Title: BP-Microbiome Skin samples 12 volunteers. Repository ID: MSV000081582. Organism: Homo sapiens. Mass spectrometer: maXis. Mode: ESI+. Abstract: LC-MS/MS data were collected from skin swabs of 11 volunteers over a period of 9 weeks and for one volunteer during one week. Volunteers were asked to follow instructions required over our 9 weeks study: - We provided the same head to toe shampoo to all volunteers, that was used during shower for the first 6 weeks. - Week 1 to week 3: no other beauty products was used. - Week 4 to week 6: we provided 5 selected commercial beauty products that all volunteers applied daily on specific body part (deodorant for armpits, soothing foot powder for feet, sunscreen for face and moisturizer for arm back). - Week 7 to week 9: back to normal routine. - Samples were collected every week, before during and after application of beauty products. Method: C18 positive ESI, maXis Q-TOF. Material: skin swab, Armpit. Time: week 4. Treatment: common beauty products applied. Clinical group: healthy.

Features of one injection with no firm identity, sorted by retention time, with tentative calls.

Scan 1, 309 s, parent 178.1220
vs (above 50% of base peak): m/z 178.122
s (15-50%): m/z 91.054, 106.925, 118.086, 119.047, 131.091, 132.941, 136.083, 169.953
Best ion formula, uncertain: C11H16NO+. A better scan would help confirm this. Some main peaks are unassigned, so the spectrum may be mixed.

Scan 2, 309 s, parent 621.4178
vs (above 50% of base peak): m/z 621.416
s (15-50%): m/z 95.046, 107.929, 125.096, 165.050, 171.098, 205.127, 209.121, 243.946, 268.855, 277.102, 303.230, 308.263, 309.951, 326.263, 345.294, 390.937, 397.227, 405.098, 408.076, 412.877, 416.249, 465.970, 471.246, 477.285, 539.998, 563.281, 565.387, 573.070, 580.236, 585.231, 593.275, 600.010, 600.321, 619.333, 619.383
Best ion formula, uncertain: C30H62NaO11+. This ion alone may not settle the call. Some main peaks are unassigned, so the spectrum may be mixed.

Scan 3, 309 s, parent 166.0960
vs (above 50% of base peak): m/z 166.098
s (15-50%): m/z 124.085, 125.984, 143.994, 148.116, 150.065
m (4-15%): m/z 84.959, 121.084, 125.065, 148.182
Best ion formula, uncertain: C8H12N3O+. A better scan would help confirm this.

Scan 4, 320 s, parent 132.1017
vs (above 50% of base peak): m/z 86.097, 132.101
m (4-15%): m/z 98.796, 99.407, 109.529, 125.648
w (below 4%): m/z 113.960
C6H14NO2+; most likely C6H13NO2 as [M+H]+. No structure assigned. Likely class: Carboxylic acids and derivatives. Estimated probability 0.99.
Candidates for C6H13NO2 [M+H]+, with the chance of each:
  Leucine, CC(C)CC(N)C(=O)O: 23%
  Isoleucine, CCC(C)C(N)C(=O)O: 10%
  something else: 67%
Peak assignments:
  132.101 C6H14NO2+ precursor
  86.097 C5H12N+ (loss of CH2O2)

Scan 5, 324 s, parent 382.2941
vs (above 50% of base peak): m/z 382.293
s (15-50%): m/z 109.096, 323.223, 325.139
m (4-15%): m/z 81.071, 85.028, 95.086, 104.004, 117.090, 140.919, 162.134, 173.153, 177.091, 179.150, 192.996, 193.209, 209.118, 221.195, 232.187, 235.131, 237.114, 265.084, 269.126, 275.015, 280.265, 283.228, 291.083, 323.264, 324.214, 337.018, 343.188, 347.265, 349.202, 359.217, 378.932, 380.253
Best ion formula, uncertain: C22H40NO4+. A better scan would help confirm this.

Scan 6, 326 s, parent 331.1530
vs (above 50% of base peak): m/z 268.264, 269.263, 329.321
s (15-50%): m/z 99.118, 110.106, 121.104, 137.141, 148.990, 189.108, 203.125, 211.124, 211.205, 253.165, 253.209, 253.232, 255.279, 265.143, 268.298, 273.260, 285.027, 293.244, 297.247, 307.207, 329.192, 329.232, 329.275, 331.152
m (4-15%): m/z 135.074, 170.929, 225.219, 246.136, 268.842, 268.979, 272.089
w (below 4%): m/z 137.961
Best ion formula, uncertain: C14H28NaO5S+. This ion alone may not settle the call. Some main peaks are unassigned, so the spectrum may be mixed.

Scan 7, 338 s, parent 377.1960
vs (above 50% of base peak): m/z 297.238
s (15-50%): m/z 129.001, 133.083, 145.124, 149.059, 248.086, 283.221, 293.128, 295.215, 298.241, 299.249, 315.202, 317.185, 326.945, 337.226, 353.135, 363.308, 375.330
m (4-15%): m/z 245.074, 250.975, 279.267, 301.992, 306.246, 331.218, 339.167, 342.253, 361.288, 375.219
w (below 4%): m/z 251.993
Best ion formula, uncertain: C21H29O6+. The call may need more than this one scan. Some main peaks are unassigned, so the spectrum may be mixed.

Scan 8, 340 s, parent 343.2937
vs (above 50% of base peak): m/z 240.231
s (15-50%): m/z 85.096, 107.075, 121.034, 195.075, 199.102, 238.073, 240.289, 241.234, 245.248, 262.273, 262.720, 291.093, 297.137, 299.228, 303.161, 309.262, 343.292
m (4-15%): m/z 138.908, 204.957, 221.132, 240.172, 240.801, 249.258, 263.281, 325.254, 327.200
Best ion formula, uncertain: C19H39N2O3+. A better scan would help confirm this. Some main peaks are unassigned, so the spectrum may be mixed.

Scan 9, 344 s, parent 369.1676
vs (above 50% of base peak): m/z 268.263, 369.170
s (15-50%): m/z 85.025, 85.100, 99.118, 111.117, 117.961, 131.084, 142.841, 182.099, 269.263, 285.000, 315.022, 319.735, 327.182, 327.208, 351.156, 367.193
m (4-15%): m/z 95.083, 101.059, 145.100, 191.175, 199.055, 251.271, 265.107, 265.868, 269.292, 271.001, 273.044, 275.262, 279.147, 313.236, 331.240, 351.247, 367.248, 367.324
Neutral losses: H2O to 351.156. By mass alone: 111.117 C8H15+, 99.118 C7H15+, 85.100 C6H13+. Formula: undetermined. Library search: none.

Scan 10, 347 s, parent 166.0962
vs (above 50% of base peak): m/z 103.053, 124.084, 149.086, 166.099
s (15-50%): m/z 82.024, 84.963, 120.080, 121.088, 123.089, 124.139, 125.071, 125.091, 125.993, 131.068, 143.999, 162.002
Best ion formula, uncertain: C8H12N3O+. A better scan would help confirm this. Some main peaks are unassigned, so the spectrum may be mixed.

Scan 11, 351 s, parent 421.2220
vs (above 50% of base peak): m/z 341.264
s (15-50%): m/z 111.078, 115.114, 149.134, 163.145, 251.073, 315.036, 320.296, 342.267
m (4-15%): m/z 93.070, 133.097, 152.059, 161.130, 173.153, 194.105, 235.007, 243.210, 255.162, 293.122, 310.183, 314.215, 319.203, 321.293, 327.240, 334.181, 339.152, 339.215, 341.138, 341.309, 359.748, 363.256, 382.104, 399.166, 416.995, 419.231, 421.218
Neutral losses: SO3 to 341.264. By mass alone: 93.070 C7H9+. Formula: undetermined. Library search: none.

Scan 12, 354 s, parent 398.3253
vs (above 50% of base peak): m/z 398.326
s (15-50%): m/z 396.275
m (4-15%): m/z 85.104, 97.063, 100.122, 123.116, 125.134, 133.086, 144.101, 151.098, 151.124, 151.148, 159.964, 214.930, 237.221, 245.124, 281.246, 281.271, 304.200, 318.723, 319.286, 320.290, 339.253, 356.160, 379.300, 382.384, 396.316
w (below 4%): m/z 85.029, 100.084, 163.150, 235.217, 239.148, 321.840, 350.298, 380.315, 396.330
Best ion formula, uncertain: C23H44NO4+. A better scan would help confirm this.

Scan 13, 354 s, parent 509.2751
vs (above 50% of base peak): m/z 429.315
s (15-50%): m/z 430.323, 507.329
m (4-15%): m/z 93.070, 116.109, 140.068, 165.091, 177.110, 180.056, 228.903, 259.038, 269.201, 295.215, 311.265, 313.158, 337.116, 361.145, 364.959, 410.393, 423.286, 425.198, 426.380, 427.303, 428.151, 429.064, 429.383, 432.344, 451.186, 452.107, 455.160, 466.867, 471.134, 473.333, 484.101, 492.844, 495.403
Best ion formula, uncertain: C22H46NaO9S+. This ion alone may not settle the call. Some main peaks are unassigned, so the spectrum may be mixed.

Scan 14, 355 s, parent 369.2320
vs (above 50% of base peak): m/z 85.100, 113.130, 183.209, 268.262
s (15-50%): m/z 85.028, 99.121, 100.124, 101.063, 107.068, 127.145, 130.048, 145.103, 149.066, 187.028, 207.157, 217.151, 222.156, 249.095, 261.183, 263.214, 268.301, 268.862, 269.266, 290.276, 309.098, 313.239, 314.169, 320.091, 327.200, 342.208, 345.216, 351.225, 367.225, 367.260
By mass alone: 85.100 C6H13+, 85.028 C4H5O2+. Formula: undetermined. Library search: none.

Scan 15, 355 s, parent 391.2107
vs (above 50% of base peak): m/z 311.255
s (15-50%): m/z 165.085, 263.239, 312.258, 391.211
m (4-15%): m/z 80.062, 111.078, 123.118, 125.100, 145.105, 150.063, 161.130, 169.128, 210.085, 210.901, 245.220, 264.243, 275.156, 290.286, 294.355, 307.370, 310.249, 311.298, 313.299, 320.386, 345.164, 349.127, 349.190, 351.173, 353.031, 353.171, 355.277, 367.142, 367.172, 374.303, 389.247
Best ion formula, uncertain: C17H36NaO6S+. A better scan would help confirm this.

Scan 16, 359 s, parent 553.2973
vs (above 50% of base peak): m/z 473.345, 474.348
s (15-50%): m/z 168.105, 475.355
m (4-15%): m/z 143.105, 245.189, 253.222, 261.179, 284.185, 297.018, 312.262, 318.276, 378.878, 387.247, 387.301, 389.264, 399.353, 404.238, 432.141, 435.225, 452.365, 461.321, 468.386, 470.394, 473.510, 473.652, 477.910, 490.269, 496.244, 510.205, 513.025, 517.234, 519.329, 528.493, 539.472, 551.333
Best ion formula, uncertain: C24H50NaO10S+. This ion alone may not settle the call.
